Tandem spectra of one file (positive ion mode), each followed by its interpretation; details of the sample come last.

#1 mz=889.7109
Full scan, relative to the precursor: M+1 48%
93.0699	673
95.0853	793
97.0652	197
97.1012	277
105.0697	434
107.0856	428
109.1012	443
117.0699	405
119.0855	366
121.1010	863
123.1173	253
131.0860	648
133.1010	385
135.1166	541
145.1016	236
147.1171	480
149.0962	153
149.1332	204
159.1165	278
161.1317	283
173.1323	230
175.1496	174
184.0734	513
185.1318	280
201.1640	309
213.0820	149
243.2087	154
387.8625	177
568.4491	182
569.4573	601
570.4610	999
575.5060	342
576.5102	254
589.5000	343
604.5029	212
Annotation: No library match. No confident formula. Fragments with one fitting formula: 173.1323 C13H17+, 161.1317 C12H17+, 159.1165 C12H15+, 149.0962 C10H13O+, 135.1166 C10H15+, 133.1010 C10H13+, 121.1010 C9H13+, 119.0855 C9H11+, 117.0699 C9H9+, 109.1012 C8H13+, 107.0856 C8H11+, 105.0697 C8H9+, 97.1012 C7H13+, 95.0853 C7H11+, 93.0699 C7H9+. Retention 19.3 min. Energy setting: 30.

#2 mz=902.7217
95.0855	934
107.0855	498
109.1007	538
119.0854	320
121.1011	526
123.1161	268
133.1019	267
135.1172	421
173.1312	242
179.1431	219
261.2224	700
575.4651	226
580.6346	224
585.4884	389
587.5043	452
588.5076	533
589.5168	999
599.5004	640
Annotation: Ion formula probably C58H96NO6+. This scan alone may not settle the call. (p = 0.70) The spectrum may be mixed. Retention 19.3 min. Energy setting: 30.
Assigned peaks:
- 95.0855: C7H11+
- 107.0855: C8H11+
- 109.1007: C8H13+
- 119.0854: C9H11+
- 121.1011: C9H13+
- 123.1161: C9H15+
- 133.1019: C10H13+
- 135.1172: C10H15+
- 173.1312: C13H17+
- 179.1431: C12H19O+
- 575.4651: C36H63O5+
- 585.4884: C41H63NO+•
- 587.5043: C41H65NO+•
- 589.5168: C38H69O4+

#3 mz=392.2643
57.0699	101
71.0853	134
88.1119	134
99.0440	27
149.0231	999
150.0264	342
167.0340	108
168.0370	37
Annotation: Ion formula probably C19H38NO7+. Another ion of the same compound would help confirm this. (p = 0.79) The spectrum may be mixed. Retention 19.3 min. Energy setting: 30.
Assigned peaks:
- 57.0699: C4H9+
- 71.0853: C5H11+
- 88.1119: C5H14N+
- 149.0231: C8H5O3+
- 167.0340: C8H7O4+

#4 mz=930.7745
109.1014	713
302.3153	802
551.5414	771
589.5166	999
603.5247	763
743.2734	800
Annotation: Tentatively the lipid HexCer 51:4;O3 (C57H105NO9, [M+H-H2O]+). This scan alone may not settle the call. (p = 0.67) The spectrum may be mixed. Retention 19.3 min. Energy setting: 30.
Assigned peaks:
- 109.1014: C8H13+
- 551.5414: C39H69N+•
- 589.5166: C38H69O4+

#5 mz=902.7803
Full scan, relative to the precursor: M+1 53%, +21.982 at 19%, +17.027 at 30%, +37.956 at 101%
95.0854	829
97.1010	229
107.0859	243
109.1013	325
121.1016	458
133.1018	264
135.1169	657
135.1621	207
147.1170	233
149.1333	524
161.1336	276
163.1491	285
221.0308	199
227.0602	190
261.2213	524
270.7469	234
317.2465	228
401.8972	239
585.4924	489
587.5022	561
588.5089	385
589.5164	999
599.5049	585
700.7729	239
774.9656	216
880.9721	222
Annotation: Likely formula C56H100O7 ([M+NH4]+, ion C56H104NO7+). Class: Glycerolipids. (p = 0.93). Retention 19.3 min. Energy setting: 30.
Assigned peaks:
- 95.0854: C7H11+
- 97.1010: C7H13+
- 107.0859: C8H11+
- 109.1013: C8H13+
- 121.1016: C9H13+
- 133.1018: C10H13+
- 135.1169: C10H15+
- 147.1170: C11H15+
- 221.0308: C10H7NO5+•
- 261.2213: C18H29O+
- 317.2465: C21H33O2+
- 587.5022: C38H67O4+
- 588.5089: C38H68O4+•
- 589.5164: C38H69O4+

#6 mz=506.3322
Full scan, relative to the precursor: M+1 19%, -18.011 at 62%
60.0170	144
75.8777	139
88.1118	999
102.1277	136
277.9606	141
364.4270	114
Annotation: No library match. Formula candidates: C25H48NO9+ (score 0.42, explains 48%). Fragments with one fitting formula: 102.1277 C6H16N+, 88.1118 C5H14N+. Retention 19.3 min. Energy setting: 30.

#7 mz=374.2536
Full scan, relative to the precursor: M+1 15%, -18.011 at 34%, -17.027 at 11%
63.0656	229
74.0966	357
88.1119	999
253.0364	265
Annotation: Ion formula probably C19H36NO6+. This scan alone may not settle the call. (p = 0.87). Retention 19.3 min. Energy setting: 30.
Assigned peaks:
- 74.0966: C4H12N+
- 88.1119: C5H14N+

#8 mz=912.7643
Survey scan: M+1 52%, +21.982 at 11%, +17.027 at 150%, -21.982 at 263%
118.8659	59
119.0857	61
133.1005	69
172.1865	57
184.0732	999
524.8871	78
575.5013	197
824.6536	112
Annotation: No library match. No confident formula. Fragments with one fitting formula: 133.1005 C10H13+, 119.0857 C9H11+. Retention 19.3 min. Energy setting: 30.

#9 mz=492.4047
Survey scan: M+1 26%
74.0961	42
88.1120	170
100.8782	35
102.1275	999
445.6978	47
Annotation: Ion formula probably C30H54NO4+. (p = 0.80). Retention 19.3 min. Energy setting: 30.

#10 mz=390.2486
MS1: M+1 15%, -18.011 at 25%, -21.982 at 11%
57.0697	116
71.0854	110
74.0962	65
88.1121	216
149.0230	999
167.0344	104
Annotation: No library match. No confident formula. Fragments with one fitting formula: 88.1121 C5H14N+, 74.0962 C4H12N+, 71.0854 C5H11+, 57.0697 C4H9+. Retention 19.3 min. Energy setting: 30.

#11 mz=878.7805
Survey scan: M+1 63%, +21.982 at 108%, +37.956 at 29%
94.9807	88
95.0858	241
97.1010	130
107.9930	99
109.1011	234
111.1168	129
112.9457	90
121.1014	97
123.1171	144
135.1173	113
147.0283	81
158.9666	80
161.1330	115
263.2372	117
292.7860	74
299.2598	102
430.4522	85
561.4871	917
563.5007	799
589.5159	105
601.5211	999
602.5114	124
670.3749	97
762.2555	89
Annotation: Ion formula probably C54H104NO7+. Class: Glycerolipids. (p = 0.90). Retention 19.3 min. Energy setting: 30.
Assigned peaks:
- 95.0858: C7H11+
- 97.1010: C7H13+
- 109.1011: C8H13+
- 111.1168: C8H15+
- 121.1014: C9H13+
- 123.1171: C9H15+
- 135.1173: C10H15+
- 147.0283: C5H7O5+
- 161.1330: C12H17+
- 263.2372: C18H31O+
- 299.2598: C21H33N+•
- 561.4871: C36H65O4+
- 563.5007: C36H67O4+

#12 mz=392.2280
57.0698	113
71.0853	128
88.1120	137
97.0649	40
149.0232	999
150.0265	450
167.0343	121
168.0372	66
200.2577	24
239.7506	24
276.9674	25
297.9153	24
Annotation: Ion formula probably C18H34NO8+. Another ion of the same compound would help confirm this. (p = 0.67) The spectrum may be mixed. Retention 19.3 min. Energy setting: 30.
Assigned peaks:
- 57.0698: C4H9+
- 71.0853: C5H11+
- 88.1120: C5H14N+
- 149.0232: C8H5O3+
- 167.0343: C8H7O4+

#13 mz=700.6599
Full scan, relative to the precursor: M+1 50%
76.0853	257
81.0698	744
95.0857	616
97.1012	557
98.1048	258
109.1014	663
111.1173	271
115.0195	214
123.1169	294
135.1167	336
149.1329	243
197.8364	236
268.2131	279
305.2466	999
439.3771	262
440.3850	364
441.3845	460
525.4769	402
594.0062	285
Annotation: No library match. Formula candidates: C46H86NO3+ (score 0.85, explains 45%). Top candidate: [M+NH4]+ of C46H82O3. Assuming C46H86NO3+: fragments: 305.2466 C20H33O2+, 149.1329 C11H17+, 135.1167 C10H15+, 123.1169 C9H15+, 111.1173 C8H15+, 109.1014 C8H13+, 97.1012 C7H13+, 95.0857 C7H11+, 81.0698 C6H9+. Retention 19.3 min. Energy setting: 30.

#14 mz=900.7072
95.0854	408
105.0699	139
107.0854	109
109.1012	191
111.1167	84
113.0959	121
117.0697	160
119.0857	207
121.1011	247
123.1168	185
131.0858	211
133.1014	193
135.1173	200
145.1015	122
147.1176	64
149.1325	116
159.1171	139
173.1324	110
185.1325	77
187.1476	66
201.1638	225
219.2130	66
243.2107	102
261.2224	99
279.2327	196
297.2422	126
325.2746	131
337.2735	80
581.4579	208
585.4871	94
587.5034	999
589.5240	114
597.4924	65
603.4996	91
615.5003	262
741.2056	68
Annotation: Ion formula probably C58H94NO6+. (p = 0.82) The spectrum may be mixed. Retention 19.3 min. Energy setting: 30.
Assigned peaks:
- 95.0854: C7H11+
- 105.0699: C8H9+
- 107.0854: C8H11+
- 109.1012: C8H13+
- 111.1167: C8H15+
- 113.0959: C7H13O+
- 117.0697: C9H9+
- 119.0857: C9H11+
- 121.1011: C9H13+
- 123.1168: C9H15+
- 131.0858: C10H11+
- 133.1014: C10H13+
- 135.1173: C10H15+
- 145.1015: C11H13+
- 149.1325: C11H17+
- 159.1171: C12H15+
- 173.1324: C13H17+
- 185.1325: C14H17+
- 187.1476: C14H19+
- 201.1638: C15H21+
- 243.2107: C18H27+
- 297.2422: C18H33O3+
- 337.2735: C21H37O3+
- 581.4579: C41H59NO+•
- 585.4871: C38H65O4+
- 587.5034: C38H67O4+
- 615.5003: C42H65NO2+•

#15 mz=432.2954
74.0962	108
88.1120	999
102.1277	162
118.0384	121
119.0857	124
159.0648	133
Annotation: Ion formula probably C22H42NO7+. (p = 0.72) The spectrum may be mixed. Retention 19.3 min. Energy setting: 30.
Candidates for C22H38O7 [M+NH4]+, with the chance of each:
- Ascorbyl palmitate, CCCCCCCCCCCCCCCC(=O)OCC(O)C1OC(=O)C(O)=C1O 0.14
- other 0.86
Assigned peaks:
- 74.0962: C4H12N+
- 88.1120: C5H14N+
- 102.1277: C6H16N+
- 119.0857: C9H11+
- 159.0648: C7H11O4+

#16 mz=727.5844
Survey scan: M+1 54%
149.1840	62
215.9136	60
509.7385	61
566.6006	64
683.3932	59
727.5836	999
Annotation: The ion is C44H80NaO6+. Another ion of the same compound would help confirm this. Retention 19.3 min. Energy setting: 30.

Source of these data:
Organism: Caenorhabditis elegans
MS platform: Thermo Orbitrap ID-X Tribrid
Study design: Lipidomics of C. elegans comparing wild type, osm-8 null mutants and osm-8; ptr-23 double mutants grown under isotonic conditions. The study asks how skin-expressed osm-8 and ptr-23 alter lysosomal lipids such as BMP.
Medium: NGM plates with OP50, 51 mM NaCl
Material: whole worms (day 1 adults)
Time: day 1 adult
Genotype: wild type
Method: positive mode lipidomics, C18
Project: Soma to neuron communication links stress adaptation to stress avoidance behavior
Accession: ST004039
